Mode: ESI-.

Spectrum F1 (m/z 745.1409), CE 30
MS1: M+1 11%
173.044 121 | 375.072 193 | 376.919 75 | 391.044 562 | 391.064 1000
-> Candidate ion formulas, none certain: C30H34O20P- 0.23. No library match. It comes off at 3.0 min.

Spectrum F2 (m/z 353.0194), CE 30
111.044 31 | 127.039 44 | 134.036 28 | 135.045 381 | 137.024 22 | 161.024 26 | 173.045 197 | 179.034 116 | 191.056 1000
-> Candidate ion formulas, none certain: C11H15O9P2- 0.52; C11H13O11S- 0.09. The first would be C11H16O9P2 as [M-H]-. If C11H15O9P2-: fragment formulas: 191.056 C7H11O6-, 179.034 C9H7O4-, 173.045 C7H9O5-, 135.045 C8H7O2-, 127.039 C6H7O3-. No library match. The spectrum may be mixed. It comes off at 3.1 min.

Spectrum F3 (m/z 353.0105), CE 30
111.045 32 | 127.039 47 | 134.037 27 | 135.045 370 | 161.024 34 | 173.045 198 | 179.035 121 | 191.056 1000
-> Candidate ion formulas, none certain: C13H11N2O6P2- 0.15. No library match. The spectrum may be mixed. It comes off at 3.1 min.

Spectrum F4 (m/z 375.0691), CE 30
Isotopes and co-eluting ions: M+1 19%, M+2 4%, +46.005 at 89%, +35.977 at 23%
134.036 262 = C8H6O2-• | 135.044 508 = C8H7O2- | 146.070 37 | 157.027 298 = C8H6NaO2- | 161.022 179 = C7H6NaO3- | 179.036 243 | 201.017 1000 = C9H6NaO4-
-> [M+Na-2H]- of C16H18O9, probably Chlorogenic Acid, O=C(C=Cc1ccc(O)c(O)c1)OC1CC(O)(C(=O)O)CC(O)C1O. Class: Cinnamic acids and derivatives. Another ion of the same compound would help confirm this. It comes off at 3.1 min.

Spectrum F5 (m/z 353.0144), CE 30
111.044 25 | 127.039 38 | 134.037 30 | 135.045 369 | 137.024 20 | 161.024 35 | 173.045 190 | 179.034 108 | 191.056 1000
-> Candidate ion formulas, none certain: C8H10N4O10P- 0.33. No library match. The spectrum may be mixed. It comes off at 3.1 min.

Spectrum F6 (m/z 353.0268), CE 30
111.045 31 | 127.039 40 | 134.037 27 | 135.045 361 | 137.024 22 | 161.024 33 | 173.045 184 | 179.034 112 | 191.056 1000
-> Candidate ion formulas, none certain: C11H14O11P- 0.20. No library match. The spectrum may be mixed. It comes off at 3.2 min.

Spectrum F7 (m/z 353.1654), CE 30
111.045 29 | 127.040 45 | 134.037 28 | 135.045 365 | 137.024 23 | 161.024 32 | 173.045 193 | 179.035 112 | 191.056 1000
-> Candidate ion formulas, none certain: C15H29O7S- 0.47. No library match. The spectrum may be mixed. It comes off at 3.2 min.

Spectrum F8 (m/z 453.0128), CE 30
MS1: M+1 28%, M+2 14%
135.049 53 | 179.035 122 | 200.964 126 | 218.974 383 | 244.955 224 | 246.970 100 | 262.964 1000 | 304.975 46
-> Likely inorganic or metal-containing ion. It comes off at 3.2 min.

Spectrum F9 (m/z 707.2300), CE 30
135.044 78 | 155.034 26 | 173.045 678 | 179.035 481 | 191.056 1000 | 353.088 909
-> Candidate ion formulas, none certain: C23H47O22S- 0.71; C26H43O22- 0.15. If C23H47O22S-: peaks explained: 353.088 C16H17O9-, 191.056 C7H11O6-, 179.035 C9H7O4-, 173.045 C7H9O5-, 135.044 C8H7O2-. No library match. The spectrum may be mixed. It comes off at 3.2 min.

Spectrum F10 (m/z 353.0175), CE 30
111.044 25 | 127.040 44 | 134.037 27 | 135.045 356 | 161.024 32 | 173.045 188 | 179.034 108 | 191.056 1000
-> Candidate ion formulas, none certain: C15H13O6S2- 0.19. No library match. The spectrum may be mixed. It comes off at 3.3 min.

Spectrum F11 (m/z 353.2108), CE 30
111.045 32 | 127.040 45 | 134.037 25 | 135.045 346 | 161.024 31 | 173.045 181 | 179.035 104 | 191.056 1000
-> Tentative composition C23H29O3-. Another ion of the same compound would help confirm this. Much of the strong signal is not assigned to this ion. The spectrum may be mixed. It comes off at 3.3 min.

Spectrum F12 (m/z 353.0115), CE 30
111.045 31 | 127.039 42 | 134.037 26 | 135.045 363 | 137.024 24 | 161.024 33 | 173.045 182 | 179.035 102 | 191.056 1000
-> Candidate ion formulas, none certain: C10H13N2O8S2- 0.23. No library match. The spectrum may be mixed. It comes off at 3.3 min.

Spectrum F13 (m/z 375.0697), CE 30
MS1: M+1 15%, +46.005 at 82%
135.044 1000 = C8H7O2- | 157.028 384 = C8H6NaO2- | 161.024 277 = C9H5O3- | 179.034 465 = C9H7O4- caffeate | 201.015 812
-> [M+Na-2H]- of C16H18O9, probably Chlorogenic Acid, O=C(C=Cc1ccc(O)c(O)c1)OC1CC(O)(C(=O)O)CC(O)C1O. Class: Cinnamic acids and derivatives. Another ion of the same compound would help confirm this. It comes off at 3.3 min.

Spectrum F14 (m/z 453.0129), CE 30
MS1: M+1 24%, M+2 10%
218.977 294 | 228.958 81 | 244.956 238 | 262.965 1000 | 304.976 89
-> Likely inorganic or metal-containing ion. It comes off at 3.4 min.

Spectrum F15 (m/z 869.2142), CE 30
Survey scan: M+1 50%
191.057 154 | 305.070 185 | 353.092 308 = C9H21O14- | 515.116 286 = C25H23O12- | 707.180 130 | 869.213 1000 = precursor
-> Tentative composition C41H41O21-. A better scan would help confirm this. It comes off at 3.5 min.

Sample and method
Organism: Ipomoea batatas
Instrument: Shimadzu LCMS-9030
Method: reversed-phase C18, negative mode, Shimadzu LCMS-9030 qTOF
Strain: Atacama
Extract: 80% methanol
Material: leaves
Sample: chromatography: Reversed phase; Shim pack Velox C18 (100 x 2.1 mm, 2.7 um)
Study: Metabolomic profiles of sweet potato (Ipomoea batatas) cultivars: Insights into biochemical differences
